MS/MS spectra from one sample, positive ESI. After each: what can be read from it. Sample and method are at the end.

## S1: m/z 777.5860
strong (>30%): 184.074 [C5H15NO4P+]
medium (5-30%): 185.076 421.337 613.376 758.556 762.428
weak (<5%): 86.100 154.202 183.127 191.183 229.161 268.298 343.980 376.833 401.316 411.311 419.323 437.352 467.304 507.384 515.936 532.702 586.386 607.500 608.496 614.371 622.089 661.917 696.333 715.869 730.399 736.389 758.583 759.569 761.421 763.361
Result: Ion formula probably C45H82N2O6P+. Confidence 0.57. Retention 6.7 min.

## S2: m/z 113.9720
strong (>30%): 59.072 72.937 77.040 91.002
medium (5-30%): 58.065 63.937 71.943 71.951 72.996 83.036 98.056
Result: Reads as inorganic or metal-containing ion. A better scan would help confirm this. Confidence 0.78. Retention 4.3 min.

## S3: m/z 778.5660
strong (>30%): 184.074 [C5H15NO4P+]
medium (5-30%): 185.077
Result: C41H81NO10P+; most likely C41H80NO10P as [M+H]+. No structure assigned. Class: Glycerophospholipids. Confidence 0.82. Retention 8.0 min.

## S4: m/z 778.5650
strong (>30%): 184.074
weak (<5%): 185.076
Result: C41H81NO10P+; most likely C41H80NO10P as [M+H]+. No structure assigned. Class: Glycerophospholipids. A better scan would help confirm this. Confidence 0.77. Retention 8.1 min.

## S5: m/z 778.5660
strong (>30%): 184.074 [C5H15NO4P+]
weak (<5%): 185.077
Result: C41H81NO10P+; most likely C41H80NO10P as [M+H]+. No structure assigned. Confidence 0.82. Retention 8.0 min.

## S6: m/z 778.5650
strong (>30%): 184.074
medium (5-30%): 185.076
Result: C41H81NO10P+; most likely C41H80NO10P as [M+H]+. No structure assigned. Class: Glycerophospholipids. A better scan would help confirm this. Confidence 0.74. Retention 7.8 min.

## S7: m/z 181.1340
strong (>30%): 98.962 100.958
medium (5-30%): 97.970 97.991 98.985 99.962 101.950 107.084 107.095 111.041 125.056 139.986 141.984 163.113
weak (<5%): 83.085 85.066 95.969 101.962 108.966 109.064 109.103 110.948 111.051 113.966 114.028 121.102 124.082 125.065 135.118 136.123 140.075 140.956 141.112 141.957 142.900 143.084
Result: Ion formula probably C10H17N2O+. Another ion of the same compound would help confirm this. Much of the strong signal is not assigned to this ion. Retention 5.3 min.

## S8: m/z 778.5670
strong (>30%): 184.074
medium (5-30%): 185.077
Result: C41H81NO10P+; most likely C41H80NO10P as [M+H]+. No structure assigned. Class: Glycerophospholipids. A better scan would help confirm this. Confidence 0.77. Retention 8.0 min.

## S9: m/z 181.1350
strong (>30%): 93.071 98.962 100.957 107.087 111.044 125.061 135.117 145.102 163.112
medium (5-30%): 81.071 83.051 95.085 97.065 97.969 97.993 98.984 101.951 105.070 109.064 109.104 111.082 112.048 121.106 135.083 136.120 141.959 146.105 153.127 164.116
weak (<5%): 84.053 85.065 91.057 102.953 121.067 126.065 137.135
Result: Ion formula probably C10H17N2O+. Another ion of the same compound would help confirm this. Much of the strong signal is not assigned to this ion. Retention 5.3 min.

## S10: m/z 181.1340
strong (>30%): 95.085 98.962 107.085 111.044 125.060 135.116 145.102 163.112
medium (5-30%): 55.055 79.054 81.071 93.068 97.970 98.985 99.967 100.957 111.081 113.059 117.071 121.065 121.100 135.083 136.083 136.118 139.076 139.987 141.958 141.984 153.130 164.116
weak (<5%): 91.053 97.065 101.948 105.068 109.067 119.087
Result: Ion formula probably C10H17N2O+. Another ion of the same compound would help confirm this. Much of the strong signal is not assigned to this ion. Retention 5.3 min.

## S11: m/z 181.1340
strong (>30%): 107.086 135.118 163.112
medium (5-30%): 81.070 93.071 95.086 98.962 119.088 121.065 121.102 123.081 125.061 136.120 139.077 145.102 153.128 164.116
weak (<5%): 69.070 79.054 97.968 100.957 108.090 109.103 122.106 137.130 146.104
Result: Ion formula probably C10H17N2O+. Another ion of the same compound would help confirm this. Retention 5.2 min.

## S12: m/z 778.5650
strong (>30%): 184.074 [C5H15NO4P+]
medium (5-30%): 185.077
Result: C41H81NO10P+; most likely C41H80NO10P as [M+H]+. No structure assigned. Class: Glycerophospholipids. A better scan would help confirm this. Confidence 0.76. Retention 7.9 min.

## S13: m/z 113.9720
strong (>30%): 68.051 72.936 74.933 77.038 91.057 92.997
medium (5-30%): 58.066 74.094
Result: Reads as inorganic or metal-containing ion. A better scan would help confirm this. Confidence 0.77. Retention 4.3 min.

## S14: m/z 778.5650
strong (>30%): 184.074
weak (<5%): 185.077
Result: C41H81NO10P+; most likely C41H80NO10P as [M+H]+. No structure assigned. Class: Glycerophospholipids. A better scan would help confirm this. Confidence 0.74. Retention 7.8 min.

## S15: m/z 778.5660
strong (>30%): 184.074 [C5H15NO4P+]
medium (5-30%): 185.077
Result: C41H81NO10P+; most likely C41H80NO10P as [M+H]+. No structure assigned. Class: Glycerophospholipids. A better scan would help confirm this. Confidence 0.74. Retention 7.8 min.

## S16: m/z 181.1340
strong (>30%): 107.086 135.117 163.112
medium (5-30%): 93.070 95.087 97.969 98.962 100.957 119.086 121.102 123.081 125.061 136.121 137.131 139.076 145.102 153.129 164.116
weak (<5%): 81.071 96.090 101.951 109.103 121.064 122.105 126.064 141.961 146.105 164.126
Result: Ion formula probably C10H17N2O+. Another ion of the same compound would help confirm this. Retention 5.2 min.

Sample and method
Sample origin: Camellia sinensis
Run details: material: green tea
Study: Interlaboratory Comparison of Untargeted Mass Spectrometry Data Uncovers Underlying Causes for Variability
Tags: natural products, green tea, comparison
